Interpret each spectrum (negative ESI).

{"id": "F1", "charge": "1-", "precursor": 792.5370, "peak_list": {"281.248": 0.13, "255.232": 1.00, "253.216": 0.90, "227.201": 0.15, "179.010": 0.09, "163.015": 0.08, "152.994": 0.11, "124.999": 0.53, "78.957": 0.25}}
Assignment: Main product ions: 281.248 C18H33O2-, 255.232 C16H31O2-, 253.216 C16H29O2-, 227.201 C14H27O2-. Tentatively CCCCCCCCCCCCCCCC(=O)OCC(COP(=O)(O)OCCNC(=O)OCCOC)OC(=O)CCCCCCCCCCCCCCC or a related isomer (C41H80NO11P, [M-H]-). (p = 0.51). Elutes at 113 s. Energy setting: 35.
Structure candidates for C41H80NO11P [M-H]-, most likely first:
- CCCCCCCCCCCCCCCC(=O)OCC(COP(=O)(O)OCCNC(=O)OCCOC)OC(=O)CCCCCCCCCCCCCCC 0.51
- something else 0.49

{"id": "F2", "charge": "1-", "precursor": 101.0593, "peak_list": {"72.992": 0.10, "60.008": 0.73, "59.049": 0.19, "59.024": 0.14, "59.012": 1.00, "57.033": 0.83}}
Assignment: Mass differences fit C2H2O to 59.049, C3H6 to 59.012. Elutes at 116 s. Energy setting: 35.

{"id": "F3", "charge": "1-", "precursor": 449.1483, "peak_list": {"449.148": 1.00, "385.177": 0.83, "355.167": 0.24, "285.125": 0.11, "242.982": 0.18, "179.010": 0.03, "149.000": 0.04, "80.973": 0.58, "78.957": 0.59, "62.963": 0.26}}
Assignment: Ion C19H31O8P2-, likely [M-H]- of C19H32O8P2; structure open. Elutes at 116 s. Energy setting: 35.

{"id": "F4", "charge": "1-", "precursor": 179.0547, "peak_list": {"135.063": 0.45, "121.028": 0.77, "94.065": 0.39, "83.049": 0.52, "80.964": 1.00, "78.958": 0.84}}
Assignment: Ion formula probably C6H11O6-. A better scan would help confirm this. Some main peaks are unassigned, so the spectrum may be mixed. Elutes at 119 s. Energy setting: 35.

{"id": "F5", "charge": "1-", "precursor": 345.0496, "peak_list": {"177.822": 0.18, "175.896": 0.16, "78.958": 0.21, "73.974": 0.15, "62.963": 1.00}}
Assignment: Likely inorganic or metal-containing ion. (p = 0.65). Elutes at 122 s. Energy setting: 35.

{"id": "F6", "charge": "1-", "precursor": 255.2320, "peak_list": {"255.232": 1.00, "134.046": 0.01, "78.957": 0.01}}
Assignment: Ion C16H31O2-, likely [M-H]- of C16H32O2; structure open. Elutes at 125 s. Energy setting: 35.

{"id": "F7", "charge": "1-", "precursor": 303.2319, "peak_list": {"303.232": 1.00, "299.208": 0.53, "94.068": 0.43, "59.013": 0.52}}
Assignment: Ion formula probably C20H31O2-. Elutes at 132 s. Energy setting: 35.

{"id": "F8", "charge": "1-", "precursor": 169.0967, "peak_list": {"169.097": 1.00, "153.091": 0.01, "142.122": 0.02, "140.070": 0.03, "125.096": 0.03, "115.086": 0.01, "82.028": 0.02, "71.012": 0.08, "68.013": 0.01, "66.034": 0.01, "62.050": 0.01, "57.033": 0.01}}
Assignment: Ion formula probably C8H13N2O2-. The call may need more than this one scan. Elutes at 132 s. Energy setting: 35.

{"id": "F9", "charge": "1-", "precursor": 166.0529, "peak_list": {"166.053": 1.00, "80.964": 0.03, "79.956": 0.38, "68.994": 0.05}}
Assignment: Likely inorganic or metal-containing ion. A better scan would help confirm this. (p = 0.78). Elutes at 135 s. Energy setting: 35.

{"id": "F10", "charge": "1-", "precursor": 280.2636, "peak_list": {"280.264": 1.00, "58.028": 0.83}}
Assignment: Ion formula probably C18H34NO-. Elutes at 138 s. Energy setting: 35.

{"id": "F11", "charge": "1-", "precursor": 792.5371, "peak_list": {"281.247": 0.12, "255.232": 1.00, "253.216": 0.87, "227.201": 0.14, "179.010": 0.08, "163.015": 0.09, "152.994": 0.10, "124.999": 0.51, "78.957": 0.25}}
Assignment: Main product ions: 281.247 C18H33O2-, 255.232 C16H31O2-, 253.216 C16H29O2-, 227.201 C14H27O2-. Tentatively CCCCCCCCCCCCCCCC(=O)OCC(COP(=O)(O)OCCNC(=O)OCCOC)OC(=O)CCCCCCCCCCCCCCC or a related isomer (C41H80NO11P, [M-H]-). (p = 0.51). Elutes at 138 s. Energy setting: 35.
Structure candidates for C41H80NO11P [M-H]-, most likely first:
- CCCCCCCCCCCCCCCC(=O)OCC(COP(=O)(O)OCCNC(=O)OCCOC)OC(=O)CCCCCCCCCCCCCCC 0.51
- something else 0.49

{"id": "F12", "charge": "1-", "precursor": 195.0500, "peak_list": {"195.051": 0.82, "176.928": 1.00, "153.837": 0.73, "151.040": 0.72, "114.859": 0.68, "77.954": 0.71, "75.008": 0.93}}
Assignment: Ion formula probably C6H11O7-. Some main peaks are unassigned, so the spectrum may be mixed. The spectrum may be mixed. Elutes at 141 s. Energy setting: 35.

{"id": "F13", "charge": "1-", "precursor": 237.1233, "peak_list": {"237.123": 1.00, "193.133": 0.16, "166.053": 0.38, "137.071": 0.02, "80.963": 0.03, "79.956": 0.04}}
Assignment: Ion formula probably C12H17N2O3-. A better scan would help confirm this. Elutes at 144 s. Energy setting: 35.

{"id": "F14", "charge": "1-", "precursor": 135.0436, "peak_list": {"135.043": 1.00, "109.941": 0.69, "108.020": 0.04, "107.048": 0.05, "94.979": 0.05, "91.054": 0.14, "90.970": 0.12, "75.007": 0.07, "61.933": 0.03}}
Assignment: Mass differences fit CO2 to 91.054. By mass alone: 108.020 C4H2N3O-. Elutes at 145 s. Energy setting: 35.

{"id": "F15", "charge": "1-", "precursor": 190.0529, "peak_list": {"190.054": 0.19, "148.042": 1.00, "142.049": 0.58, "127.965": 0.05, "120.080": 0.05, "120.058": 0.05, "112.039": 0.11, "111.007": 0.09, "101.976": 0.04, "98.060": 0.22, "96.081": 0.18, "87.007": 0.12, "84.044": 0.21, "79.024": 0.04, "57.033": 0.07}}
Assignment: Mass differences fit C2H2O to 148.042, CH4S to 142.049. Ion formula probably C7H12NO3S-. This ion alone may not settle the call. Some main peaks are unassigned, so the spectrum may be mixed. Elutes at 148 s. Energy setting: 35.

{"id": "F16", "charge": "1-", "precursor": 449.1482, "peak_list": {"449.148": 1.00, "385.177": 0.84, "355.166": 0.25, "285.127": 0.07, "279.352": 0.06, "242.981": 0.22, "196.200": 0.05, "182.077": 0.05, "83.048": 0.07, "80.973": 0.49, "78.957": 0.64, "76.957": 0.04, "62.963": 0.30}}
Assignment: Ion C19H31O8P2-, likely [M-H]- of C19H32O8P2; structure open. Elutes at 148 s. Energy setting: 35.

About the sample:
Source: Mus musculus
MS platform: Thermo Q Exactive Orbitrap
Study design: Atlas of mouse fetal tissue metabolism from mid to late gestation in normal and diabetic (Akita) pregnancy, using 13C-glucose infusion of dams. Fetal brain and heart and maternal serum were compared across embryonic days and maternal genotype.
This injection: treatment: 13C-glucose infusion of dam for 3 hours; genotype: wild type dam; time: embryonic day 15; health: normal pregnancy (euglycemic); material: fetal brain
Dataset: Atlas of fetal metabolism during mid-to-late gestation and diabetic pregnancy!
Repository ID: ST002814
